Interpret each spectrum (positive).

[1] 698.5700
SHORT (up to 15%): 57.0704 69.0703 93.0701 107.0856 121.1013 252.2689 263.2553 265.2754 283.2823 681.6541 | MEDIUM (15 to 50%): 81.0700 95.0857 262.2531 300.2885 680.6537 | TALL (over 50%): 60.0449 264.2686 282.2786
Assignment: Fragments with one fitting formula: 121.1013 C9H13+, 107.0856 C8H11+, 95.0857 C7H11+, 93.0701 C7H9+, 81.0700 C6H9+, 69.0703 C5H9+, 60.0449 C2H6NO+, 57.0704 C4H9+. Formula candidates: C44H76NO5+ 0.34. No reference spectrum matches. RT = 353 s

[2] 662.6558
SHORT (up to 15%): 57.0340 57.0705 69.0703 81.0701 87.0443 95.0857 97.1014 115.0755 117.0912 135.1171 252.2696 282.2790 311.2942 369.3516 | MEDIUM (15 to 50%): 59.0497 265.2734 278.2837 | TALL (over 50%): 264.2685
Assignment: Fragments with one fitting formula: 135.1171 C10H15+, 117.0912 C6H13O2+, 115.0755 C6H11O2+, 97.1014 C7H13+, 95.0857 C7H11+, 87.0443 C4H7O2+, 81.0701 C6H9+, 69.0703 C5H9+, 59.0497 C3H7O+, 57.0705 C4H9+, 57.0340 C3H5O+. No formula scored well. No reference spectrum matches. RT = 369 s

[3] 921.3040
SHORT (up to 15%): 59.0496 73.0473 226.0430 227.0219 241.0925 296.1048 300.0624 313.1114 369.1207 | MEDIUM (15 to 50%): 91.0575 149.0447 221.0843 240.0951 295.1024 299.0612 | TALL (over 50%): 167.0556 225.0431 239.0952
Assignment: Reads as siloxane background ion. RT = 419 s

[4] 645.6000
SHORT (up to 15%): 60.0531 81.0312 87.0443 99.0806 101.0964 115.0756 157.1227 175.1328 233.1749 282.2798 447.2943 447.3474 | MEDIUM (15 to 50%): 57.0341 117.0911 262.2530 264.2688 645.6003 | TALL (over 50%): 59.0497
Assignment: Fragments with one fitting formula: 115.0756 C6H11O2+, 99.0806 C6H11O+, 87.0443 C4H7O2+, 59.0497 C3H7O+, 57.0341 C3H5O+. No formula scored well. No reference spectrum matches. RT = 428 s

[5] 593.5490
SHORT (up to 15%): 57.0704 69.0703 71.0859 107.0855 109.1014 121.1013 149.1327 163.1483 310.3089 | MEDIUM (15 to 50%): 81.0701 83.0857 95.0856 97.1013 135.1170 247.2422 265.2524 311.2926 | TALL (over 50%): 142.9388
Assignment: Ion formula C38H73O4+; adduct and structure open. Class: Fatty Acyls. This scan alone may not settle the call. RT = 449 s.
Peak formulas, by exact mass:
  57.0704: C4H9+
  69.0703: C5H9+
  71.0859: C5H11+
  81.0701: C6H9+
  83.0857: C6H11+
  95.0856: C7H11+
  97.1013: C7H13+
  107.0855: C8H11+
  109.1014: C8H13+
  121.1013: C9H13+
  135.1170: C10H15+
  149.1327: C11H17+
  163.1483: C12H19+
  247.2422: C18H31+
  265.2524: C18H33O+

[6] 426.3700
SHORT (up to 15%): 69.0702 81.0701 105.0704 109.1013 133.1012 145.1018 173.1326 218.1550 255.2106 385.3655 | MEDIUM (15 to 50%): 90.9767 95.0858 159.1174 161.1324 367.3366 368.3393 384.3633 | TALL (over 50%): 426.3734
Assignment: Fragments with one fitting formula: 173.1326 C13H17+, 161.1324 C12H17+, 159.1174 C12H15+, 145.1018 C11H13+, 133.1012 C10H13+, 109.1013 C8H13+, 105.0704 C8H9+, 95.0858 C7H11+, 81.0701 C6H9+, 69.0702 C5H9+. No formula scored well. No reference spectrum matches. RT = 454 s

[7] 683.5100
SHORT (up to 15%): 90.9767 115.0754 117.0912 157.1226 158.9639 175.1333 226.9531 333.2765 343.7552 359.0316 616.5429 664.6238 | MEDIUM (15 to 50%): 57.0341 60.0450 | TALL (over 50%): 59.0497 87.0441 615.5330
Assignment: Fragments with one fitting formula: 157.1226 C9H17O2+, 117.0912 C6H13O2+, 87.0441 C4H7O2+, 60.0450 C2H6NO+, 59.0497 C3H7O+, 57.0341 C3H5O+. No formula scored well. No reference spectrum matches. RT = 459 s

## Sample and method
Organism: Homo sapiens
Acquired on: Q Exactive
Study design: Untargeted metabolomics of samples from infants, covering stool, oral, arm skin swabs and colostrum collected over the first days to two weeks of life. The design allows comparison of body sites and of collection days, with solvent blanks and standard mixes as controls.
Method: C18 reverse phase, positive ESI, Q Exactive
Material: feces
Extract: ethanol-water (9:1)
Time: day 6
Tags: SEED, untargeted metabolomics, fecal
Accession: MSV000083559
